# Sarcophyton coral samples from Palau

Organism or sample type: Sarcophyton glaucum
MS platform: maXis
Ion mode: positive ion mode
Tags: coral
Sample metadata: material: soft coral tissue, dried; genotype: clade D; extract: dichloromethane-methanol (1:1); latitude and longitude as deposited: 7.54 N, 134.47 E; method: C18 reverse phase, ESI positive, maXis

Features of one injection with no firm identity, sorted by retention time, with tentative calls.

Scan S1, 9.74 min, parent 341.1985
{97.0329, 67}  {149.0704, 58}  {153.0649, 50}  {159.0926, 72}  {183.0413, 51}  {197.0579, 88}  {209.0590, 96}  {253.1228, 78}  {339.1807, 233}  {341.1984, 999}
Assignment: Tentative formulas, best first: C19H25N4O2+ (62% of fragment height). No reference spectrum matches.

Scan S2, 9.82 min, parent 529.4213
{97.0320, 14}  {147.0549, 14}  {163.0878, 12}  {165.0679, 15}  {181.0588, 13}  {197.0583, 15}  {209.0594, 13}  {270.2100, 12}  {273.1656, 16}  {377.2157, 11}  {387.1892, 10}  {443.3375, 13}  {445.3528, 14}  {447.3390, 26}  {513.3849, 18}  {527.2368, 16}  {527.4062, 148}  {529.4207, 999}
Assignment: Tentative formulas, best first: C29H57N2O6+ (45% of fragment height). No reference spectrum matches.

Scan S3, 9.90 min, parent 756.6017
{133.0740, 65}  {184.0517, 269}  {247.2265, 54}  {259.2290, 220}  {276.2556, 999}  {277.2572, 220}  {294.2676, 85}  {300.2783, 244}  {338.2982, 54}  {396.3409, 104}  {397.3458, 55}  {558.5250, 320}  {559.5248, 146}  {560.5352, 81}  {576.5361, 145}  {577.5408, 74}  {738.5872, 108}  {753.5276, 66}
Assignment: Best ion formula, uncertain: C43H82NO9+. This scan alone may not settle the call.

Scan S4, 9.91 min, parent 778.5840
{97.0692, 22}  {128.1183, 20}  {184.0524, 464}(C12H8O2+•)  {185.0539, 38}  {203.1595, 22}  {299.0482, 25}  {311.2636, 21}  {337.1641, 34}(C18H25O6+)  {355.0641, 44}  {371.1728, 31}  {609.4373, 26}(C35H61O8+ (loss of C8H20NNaO))  {639.5323, 35}  {775.5444, 80}  {775.6275, 43}  {776.5208, 28}  {776.5704, 87}  {776.6516, 55}  {778.5829, 999}(C43H81NNaO9+ (precursor))
Assignment: Best ion formula, uncertain: C43H81NNaO9+. Another ion of the same compound would help confirm this. Confidence 0.70.

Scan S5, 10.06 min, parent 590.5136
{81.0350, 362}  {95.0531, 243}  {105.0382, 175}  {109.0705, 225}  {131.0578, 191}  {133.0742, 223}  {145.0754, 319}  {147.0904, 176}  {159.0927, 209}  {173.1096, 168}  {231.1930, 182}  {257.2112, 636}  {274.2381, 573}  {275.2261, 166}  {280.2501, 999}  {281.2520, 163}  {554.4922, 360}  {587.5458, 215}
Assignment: Losses from the precursor: 2 H2O to 554.4922. Fragments with one fitting formula: 145.0754 C9H9N2+. Formula: undetermined. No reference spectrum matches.

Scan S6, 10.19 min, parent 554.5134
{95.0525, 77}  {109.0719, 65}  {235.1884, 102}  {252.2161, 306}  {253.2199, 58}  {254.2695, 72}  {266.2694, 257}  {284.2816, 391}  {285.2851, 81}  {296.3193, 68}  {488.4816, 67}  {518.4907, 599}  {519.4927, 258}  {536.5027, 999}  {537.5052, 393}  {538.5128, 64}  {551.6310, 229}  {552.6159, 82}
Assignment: Losses from the precursor: H2O to 536.5027, 2 H2O to 518.4907. Formula: undetermined. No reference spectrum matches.

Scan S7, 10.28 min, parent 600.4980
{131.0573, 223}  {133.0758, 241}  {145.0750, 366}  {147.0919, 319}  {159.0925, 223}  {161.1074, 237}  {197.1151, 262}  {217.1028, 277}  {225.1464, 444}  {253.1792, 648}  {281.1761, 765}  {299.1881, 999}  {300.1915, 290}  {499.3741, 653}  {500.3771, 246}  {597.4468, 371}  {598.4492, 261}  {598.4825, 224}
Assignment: Fragments with one fitting formula: 161.1074 C10H13N2+, 147.0919 C9H11N2+. Formula: undetermined. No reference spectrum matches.

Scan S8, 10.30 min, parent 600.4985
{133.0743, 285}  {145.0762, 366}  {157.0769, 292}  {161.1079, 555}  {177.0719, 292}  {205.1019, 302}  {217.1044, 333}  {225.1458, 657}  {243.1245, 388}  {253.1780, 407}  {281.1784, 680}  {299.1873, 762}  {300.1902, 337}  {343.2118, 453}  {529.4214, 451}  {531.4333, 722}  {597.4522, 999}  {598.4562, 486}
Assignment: Fragments with one fitting formula: 161.1079 C10H13N2+, 145.0762 C9H9N2+. Formula: undetermined. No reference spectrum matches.

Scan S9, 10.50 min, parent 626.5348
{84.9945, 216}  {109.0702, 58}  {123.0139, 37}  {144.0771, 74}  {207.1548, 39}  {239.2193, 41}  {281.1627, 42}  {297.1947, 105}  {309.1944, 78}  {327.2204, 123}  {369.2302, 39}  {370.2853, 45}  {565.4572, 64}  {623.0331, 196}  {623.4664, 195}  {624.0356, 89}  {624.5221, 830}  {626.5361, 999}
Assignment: Fragments with one fitting formula: 144.0771 C5H10N3O2+. Tentative formulas, best first: C37H72NO6+ (29% of fragment height). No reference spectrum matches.

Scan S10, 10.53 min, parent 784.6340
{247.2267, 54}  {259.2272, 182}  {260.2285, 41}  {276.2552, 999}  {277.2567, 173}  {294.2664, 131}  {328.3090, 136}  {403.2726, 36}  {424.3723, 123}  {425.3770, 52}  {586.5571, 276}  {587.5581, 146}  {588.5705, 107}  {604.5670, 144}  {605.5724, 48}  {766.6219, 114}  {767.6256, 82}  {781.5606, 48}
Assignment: Losses from the precursor: H2O to 766.6219, C6H12O6 to 604.5670. Formula: undetermined. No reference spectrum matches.

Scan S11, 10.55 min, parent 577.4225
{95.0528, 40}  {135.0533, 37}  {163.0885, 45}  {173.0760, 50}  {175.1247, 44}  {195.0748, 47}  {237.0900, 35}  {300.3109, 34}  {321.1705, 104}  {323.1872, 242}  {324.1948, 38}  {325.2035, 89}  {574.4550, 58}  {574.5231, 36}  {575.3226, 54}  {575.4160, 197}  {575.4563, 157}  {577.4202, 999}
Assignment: Formula: undetermined. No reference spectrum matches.

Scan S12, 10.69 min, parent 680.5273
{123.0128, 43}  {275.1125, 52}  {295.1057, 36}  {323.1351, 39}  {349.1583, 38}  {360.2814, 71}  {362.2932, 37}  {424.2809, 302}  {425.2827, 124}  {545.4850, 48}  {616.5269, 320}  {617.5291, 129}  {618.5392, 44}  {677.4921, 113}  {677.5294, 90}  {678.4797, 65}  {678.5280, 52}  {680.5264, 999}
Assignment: Best ion formula, uncertain: C43H70NO5+.

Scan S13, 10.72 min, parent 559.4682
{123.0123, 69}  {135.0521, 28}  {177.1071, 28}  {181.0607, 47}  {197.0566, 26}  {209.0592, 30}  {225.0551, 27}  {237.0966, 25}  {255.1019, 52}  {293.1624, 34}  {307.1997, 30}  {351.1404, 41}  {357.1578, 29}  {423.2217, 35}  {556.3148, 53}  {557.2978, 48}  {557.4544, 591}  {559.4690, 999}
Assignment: Tentative formulas, best first: C31H63N2O6+ (48% of fragment height). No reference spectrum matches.

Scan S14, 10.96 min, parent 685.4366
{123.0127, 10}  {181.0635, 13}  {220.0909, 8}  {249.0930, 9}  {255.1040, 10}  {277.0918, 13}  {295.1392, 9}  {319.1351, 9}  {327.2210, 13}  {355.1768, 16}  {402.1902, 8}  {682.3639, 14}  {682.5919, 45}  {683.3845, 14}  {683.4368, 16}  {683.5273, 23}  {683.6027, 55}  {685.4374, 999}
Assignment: Best ion formula, uncertain: C42H63NaO4P+. Another ion of the same compound would help confirm this.

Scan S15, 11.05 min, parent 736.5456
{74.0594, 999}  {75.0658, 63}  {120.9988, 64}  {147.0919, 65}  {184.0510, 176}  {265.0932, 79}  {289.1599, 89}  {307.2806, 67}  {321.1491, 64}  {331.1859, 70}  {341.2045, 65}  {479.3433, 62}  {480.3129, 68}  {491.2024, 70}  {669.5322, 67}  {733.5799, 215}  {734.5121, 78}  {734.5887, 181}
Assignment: Fragments with one fitting formula: 147.0919 C9H11N2+. Formula: undetermined. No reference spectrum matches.
